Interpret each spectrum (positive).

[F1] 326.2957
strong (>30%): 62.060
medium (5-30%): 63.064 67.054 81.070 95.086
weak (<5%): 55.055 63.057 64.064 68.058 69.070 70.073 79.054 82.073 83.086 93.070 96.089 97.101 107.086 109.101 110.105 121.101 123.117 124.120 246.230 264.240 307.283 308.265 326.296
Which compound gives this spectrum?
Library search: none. No confident formula. Small ions: 95.086 C7H11+, 81.070 C6H9+, 67.054 C5H7+, 62.060 C2H8NO+. It comes off at 431 s.

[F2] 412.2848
strong (>30%): 182.118 [C10H16NO2+] 214.107 412.285 [C26H38NO3+ precursor]
medium (5-30%): 69.070 [C5H9+] 81.070 [C6H9+] 95.086 [C7H11+] 109.101 [C8H13+] 119.086 [C9H11+] 143.086 [C11H11+] 161.133 [C12H17+] 170.118 [C9H16NO2+] 196.097 [C10H14NO3+] 196.133 [C11H18NO2+] 201.164 [C15H21+] 213.164 [C16H21+] 215.111 217.195 [C16H25+] 224.165 [C13H22NO2+] 225.164 [C17H21+] 231.174 [C16H23O+] 271.206 [C19H27O+] 384.290 [C25H38NO2+ loss of CO] 394.274 [C26H36NO2+ loss of H2O] 395.278
weak (<5%): 123.117 [C9H15+] 147.117 [C11H15+] 202.107 312.253 [C18H34NO3+]
Best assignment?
The ion is C26H38NO3+. Class: Prenol lipids. It comes off at 435 s.

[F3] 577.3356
strong (>30%): 217.086 [C13H13O3+] 261.076 [C14H13O5+]
medium (5-30%): 135.080 [C9H11O+] 173.096 [C12H13O+] 233.081 [C13H13O4+] 243.065 [C14H11O4+] 262.079 309.206 [C18H29O4+] 577.331 [C30H50NaO9+ precursor]
weak (<5%): 57.070 67.054 69.070 81.070 83.086 95.085 101.060 109.101 189.091 191.107 215.070 [C13H11O3+] 218.089 235.097 253.144 306.279 307.282 379.211 405.224 [C21H34NaO6+] 559.326
Identity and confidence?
C30H50NaO9+; most likely C30H50O9 as [M+Na]+. No structure assigned. A better scan would help confirm this. It comes off at 430 s.

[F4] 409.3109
strong (>30%): 69.070 [C5H9+] 362.237 367.224 381.315 [C27H41O+ loss of CO] 391.300 [C28H39O+ loss of H2O] 409.312 [C28H41O2+ precursor]
medium (5-30%): 57.070 [C4H9+] 81.070 [C6H9+] 83.086 [C6H11+] 93.070 [C7H9+] 95.086 [C7H11+] 107.086 [C8H11+] 109.101 [C8H13+] 121.101 [C9H13+] 131.086 [C10H11+] 133.101 [C10H13+] 145.101 [C11H13+] 147.117 [C11H15+] 159.117 [C12H15+] 177.052 183.117 [C14H15+] 185.133 [C14H17+] 191.107 [C12H15O2+] 197.133 [C15H17+] 267.174 [C19H23O+] 363.242 363.307 368.228
Annotation?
Best ion formula, uncertain: C28H41O2+. It comes off at 431 s.

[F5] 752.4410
strong (>30%): 71.086 [C5H11+] 99.080 [C6H11O+]
medium (5-30%): 69.034 [C4H5O+] 97.028 [C5H5O2+] 109.028 [C6H5O2+] 127.039 [C6H7O3+] 243.123 [C12H19O5+] 341.196 [C18H29O6+] 359.206 [C18H31O7+]
weak (<5%): 72.089 81.034 [C5H5O+] 85.028 99.044 100.084 145.050 183.102 225.112 244.126 342.199
Identity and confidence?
Best ion formula, uncertain: C36H66NO15+. It comes off at 426 s.

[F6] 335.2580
strong (>30%): 67.054 [C5H7+] 81.070 [C6H9+] 95.086 [C7H11+] 335.258 [C21H35O3+ precursor]
medium (5-30%): 55.055 [C4H7+] 57.034 [C3H5O+] 69.070 [C5H9+] 79.054 [C6H7+] 83.086 [C6H11+] 91.054 [C7H7+] 93.070 [C7H9+] 105.070 [C8H9+] 107.086 [C8H11+] 109.101 [C8H13+] 119.086 [C9H11+] 121.101 [C9H13+] 123.117 [C9H15+] 131.086 [C10H11+] 133.101 [C10H13+] 135.117 [C10H15+] 145.101 [C11H13+] 147.117 [C11H15+] 149.133 [C11H17+] 229.959 261.221 [C18H29O+ loss of C3H6O2] 294.061 313.070
weak (<5%): 161.133 [C12H17+]
What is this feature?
A weak lead: MG 18:3, C21H36O4, [M+H-H2O]+. It comes off at 426 s.

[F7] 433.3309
strong (>30%): 255.211 [C19H27+] 272.209 273.221 [C19H29O+]
medium (5-30%): 85.065 [C5H9O+] 113.060 [C6H9O2+] 147.117 [C11H15+] 161.133 [C12H17+] 162.136 256.215 271.206 [C19H27O+] 274.225 357.278 [C24H37O2+ loss of C3H8O2] 414.308 415.320 [C27H43O3+ loss of H2O] 416.324 433.331 [C27H45O4+ precursor]
weak (<5%): 67.054 95.086 107.086 121.101 143.107 145.101 159.117 [C12H15+] 163.112 173.133 [C13H17+] 253.195 254.199 356.267
Which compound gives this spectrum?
[M+H]+ of C27H44O4; a weak lead is Barbourgenin, CC1C2C(CC3C4CCC5CC(O)CCC5(C)C4CCC32C)OC12CCC(CO)CO2 or something close to it. It comes off at 432 s.

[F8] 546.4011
strong (>30%): 71.086 [C5H11+] 89.060 121.065 [C8H9O+] 133.086 291.232 [C19H31O2+]
medium (5-30%): 57.070 [C4H9+] 85.101 [C6H13+] 87.044 [C4H7O2+] 147.080 [C10H11O+] 165.091 [C10H13O2+] 177.112 209.117 [C12H17O3+] 247.206 [C17H27O+] 335.258 403.232 [C20H35O8+] 529.373 [C29H53O8+ loss of NH3]
weak (<5%): 93.070 130.086 131.070 135.080 149.096 163.112 191.107 221.138 292.235 315.180 530.377 546.396 [C29H56NO8+ precursor]
Annotation?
[M+NH4]+ of C29H52O8; a weak lead is CCCCCCCCCc1ccc(OCCOCCOCCOCCOCCOCCOCCO)cc1 or something close to it. Class: Benzene and substituted derivatives. It comes off at 425 s.
Possible structures for C29H52O8 [M+NH4]+ (probability): CCCCCCCCCc1ccc(OCCOCCOCCOCCOCCOCCOCCO)cc1: 22% | CCCCCCC(C)(C)c1ccc(OCCOCCOCCOCCOCCOCCOCCO)cc1: 18% | not listed: 60%

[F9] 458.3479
strong (>30%): 71.086 [C5H11+] 89.060 121.065 [C8H9O+] 133.086 165.091 [C10H13O2+] 315.180 [C16H27O6+] 441.321 [C25H45O6+ loss of NH3]
medium (5-30%): 57.070 [C4H9+] 69.070 [C5H9+] 81.070 [C6H9+] 85.101 [C6H13+] 93.070 [C7H9+] 123.117 [C9H15+] 147.080 [C10H11O+] 177.112 209.117 [C12H17O3+] 227.127 [C12H19O4+] 247.206 [C17H27O+] 291.232 316.183
weak (<5%): 83.086 [C6H11+] 87.044 95.086 [C7H11+] 99.080 [C6H11O+] 109.101 [C8H13+] 127.039 [C6H7O3+] 191.107 [C12H15O2+] 442.324
What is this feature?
[M+NH4]+ of C25H44O6; a weak lead is CCCCCCCCCc1ccc(OCCOCCOCCOCCOCCO)cc1 or something close to it. Class: Benzene and substituted derivatives. It comes off at 427 s.
Possible structures for C25H44O6 [M+NH4]+ (probability): CCCCCCC(C)(C)c1ccc(OCCOCCOCCOCCOCCO)cc1: 28% | CCCCCCCCCc1ccc(OCCOCCOCCOCCOCCO)cc1: 14% | not listed: 58%

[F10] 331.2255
strong (>30%): 95.049 [C6H7O+] 95.086 [C7H11+] 109.101 [C8H13+] 121.101 [C9H13+] 123.044 [C7H7O2+] 135.117 [C10H15+] 141.055 [C7H9O3+] 163.148 [C12H19+] 189.164 [C14H21+] 191.179 [C14H23+] 295.206 [C21H27O+ loss of 2 H2O] 313.216 [C21H29O2+ loss of H2O] 331.227 [C21H31O3+ precursor]
medium (5-30%): 69.070 [C5H9+] 81.070 [C6H9+] 91.054 [C7H7+] 93.070 [C7H9+] 107.086 [C8H11+] 123.117 [C9H15+] 147.117 [C11H15+] 149.132 [C11H17+] 152.034 187.148 [C14H19+] 188.055 221.116 [C13H17O3+] 231.138 [C15H19O2+] 249.148 [C15H21O3+ loss of C6H10] 304.190
Which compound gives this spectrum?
C21H31O3+; most likely C21H30O3 as [M+H]+. No structure assigned. Class: Prenol lipids. It comes off at 429 s.

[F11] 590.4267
strong (>30%): 71.086 [C5H11+] 89.060 133.086 291.232 [C19H31O2+]
medium (5-30%): 57.070 [C4H9+] 85.101 [C6H13+] 87.044 [C4H7O2+] 121.065 [C8H9O+] 131.070 [C6H11O3+] 147.080 [C10H11O+] 165.091 [C10H13O2+] 177.112 209.117 [C12H17O3+] 247.206 [C17H27O+] 335.258 447.259 [C22H39O9+] 573.399 [C31H57O9+ loss of NH3] 590.427 [C31H60NO9+ precursor]
weak (<5%): 130.086 135.080 149.096 163.112 175.096 191.107 221.138 273.222 292.235 574.403
What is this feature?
[M+NH4]+ of C31H56O9; a weak lead is CCCCCCCCCc1ccc(OCCOCCOCCOCCOCCOCCOCCOCCO)cc1 or something close to it. Class: Phenol ethers. It comes off at 423 s.
Possible structures for C31H56O9 [M+NH4]+ (probability): CCCCCCCCCc1ccc(OCCOCCOCCOCCOCCOCCOCCOCCO)cc1: 30% | CCCCCCC(C)(C)c1ccc(OCCOCCOCCOCCOCCOCCOCCOCCO)cc1: 20% | not listed: 50%

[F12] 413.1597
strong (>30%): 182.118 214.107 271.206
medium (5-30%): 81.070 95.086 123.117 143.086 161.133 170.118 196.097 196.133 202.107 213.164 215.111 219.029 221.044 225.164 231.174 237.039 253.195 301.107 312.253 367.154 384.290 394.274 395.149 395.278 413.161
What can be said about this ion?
The ion is C23H25O7+. A better scan would help confirm this. Some main peaks are unassigned, so the spectrum may be mixed. It comes off at 432 s.

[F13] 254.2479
strong (>30%): 69.070 [C5H9+] 83.086 [C6H11+] 97.101 [C7H13+] 219.211 [C16H27+ loss of H2O + NH3] 254.248 [C16H32NO+ precursor]
medium (5-30%): 55.055 [C4H7+] 57.070 [C4H9+] 62.060 [C2H8NO+] 67.054 [C5H7+] 71.086 [C5H11+] 81.070 [C6H9+] 95.086 [C7H11+] 97.065 [C6H9O+] 100.076 [C5H10NO+] 107.086 [C8H11+] 109.101 [C8H13+] 111.080 [C7H11O+] 111.117 [C8H15+] 114.091 [C6H12NO+] 121.101 [C9H13+] 123.117 [C9H15+] 125.096 [C8H13O+] 128.107 [C7H14NO+] 135.117 [C10H15+] 137.132 [C10H17+] 149.132 163.148 237.221 [C16H29O+ loss of NH3]
Annotation?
C16H32NO+; most likely C16H31NO as [M+H]+. No structure assigned. Class: Fatty Acyls. It comes off at 433 s.

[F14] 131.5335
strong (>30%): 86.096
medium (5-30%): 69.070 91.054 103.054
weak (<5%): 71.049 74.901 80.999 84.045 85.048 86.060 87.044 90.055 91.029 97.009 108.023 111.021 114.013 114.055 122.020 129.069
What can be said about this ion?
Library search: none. No confident formula. It comes off at 431 s.

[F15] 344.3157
strong (>30%): 60.045 [C2H6NO+] 266.284 [C18H36N+ loss of C2H6O3] 326.305 [C20H40NO2+ loss of H2O]
medium (5-30%): 67.054 [C5H7+] 69.070 [C5H9+] 81.070 [C6H9+] 83.086 [C6H11+] 95.049 [C6H7O+] 95.086 [C7H11+] 97.101 [C7H13+] 109.101 [C8H13+] 121.101 [C9H13+] 123.044 123.117 [C9H15+] 135.117 [C10H15+] 155.070 189.164 [C14H21+] 191.180 284.295 [C18H38NO+ loss of C2H4O2] 295.206 308.295 [C20H38NO+ loss of 2 H2O] 327.231 327.308
weak (<5%): 70.065 [C4H8N+] 106.050 107.085 [C8H11+] 313.216 344.315 [C20H42NO3+ precursor]
Annotation?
Likely the lipid Cer 20:0;O2 (C20H41NO3, [M+H]+). It comes off at 433 s.

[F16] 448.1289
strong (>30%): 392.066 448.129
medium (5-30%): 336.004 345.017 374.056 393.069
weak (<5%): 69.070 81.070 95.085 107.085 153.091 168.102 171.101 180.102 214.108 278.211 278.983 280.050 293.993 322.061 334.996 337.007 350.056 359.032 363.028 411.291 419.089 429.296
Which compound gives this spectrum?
Reads as metal adduct ion. It comes off at 427 s.

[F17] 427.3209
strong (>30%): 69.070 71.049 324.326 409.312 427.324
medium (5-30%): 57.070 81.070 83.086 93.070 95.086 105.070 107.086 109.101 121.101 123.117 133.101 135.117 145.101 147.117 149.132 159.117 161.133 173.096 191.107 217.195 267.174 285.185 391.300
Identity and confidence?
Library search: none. No confident formula. Losses from the precursor: 2 H2O to 391.300. Small ions: 161.133 C12H17+, 159.117 C12H15+, 149.132 C11H17+, 147.117 C11H15+, 145.101 C11H13+, 135.117 C10H15+, 133.101 C10H13+, 123.117 C9H15+, 121.101 C9H13+, 109.101 C8H13+, 107.086 C8H11+, 105.070 C8H9+, 95.086 C7H11+, 93.070 C7H9+, 83.086 C6H11+, 81.070 C6H9+, 71.049 C4H7O+, 69.070 C5H9+, 57.070 C4H9+. It comes off at 430 s.

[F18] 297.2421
strong (>30%): 67.054 [C5H7+] 69.070 [C5H9+] 71.086 [C5H11+] 81.070 [C6H9+] 83.086 [C6H11+] 93.070 [C7H9+] 95.086 [C7H11+] 97.101 [C7H13+] 99.080 [C6H11O+] 107.086 [C8H11+] 109.101 [C8H13+] 121.101 [C9H13+] 135.117 [C10H15+] 149.132 [C11H17+] 167.143 [C11H19O+] 233.226 [C17H29+ loss of CH2O2 + H2O] 243.211 [C18H27+ loss of 3 H2O] 261.221 [C18H29O+ loss of 2 H2O] 279.232 [C18H31O2+ loss of H2O]
medium (5-30%): 55.055 [C4H7+] 57.070 [C4H9+] 79.054 [C6H7+] 123.117 [C9H15+] 137.133 [C10H17+] 147.117 [C11H15+] 151.148 [C11H19+] 153.127 [C10H17O+] 163.148 [C12H19+]
What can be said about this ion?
The ion is C18H33O3+. It comes off at 429 s.

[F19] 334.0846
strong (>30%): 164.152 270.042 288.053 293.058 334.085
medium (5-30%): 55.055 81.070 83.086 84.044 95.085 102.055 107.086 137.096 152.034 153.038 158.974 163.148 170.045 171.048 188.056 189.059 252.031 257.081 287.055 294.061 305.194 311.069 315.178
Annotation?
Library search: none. No confident formula. Small ions: 170.045 C7H8NO4+, 137.096 C9H13O+, 107.086 C8H11+, 102.055 C4H8NO2+, 95.085 C7H11+, 84.044 C4H6NO+, 83.086 C6H11+, 81.070 C6H9+. It comes off at 434 s.

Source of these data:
Sample origin: Alternaria
MS platform: Q Exactive
Extract: ethyl acetate
Method: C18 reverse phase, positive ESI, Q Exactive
Material: fungal culture extract
Time: 3 weeks
Data set: Chemical and Genetic Fungal Diversity
Keywords: LCMS, ALTERNARIA
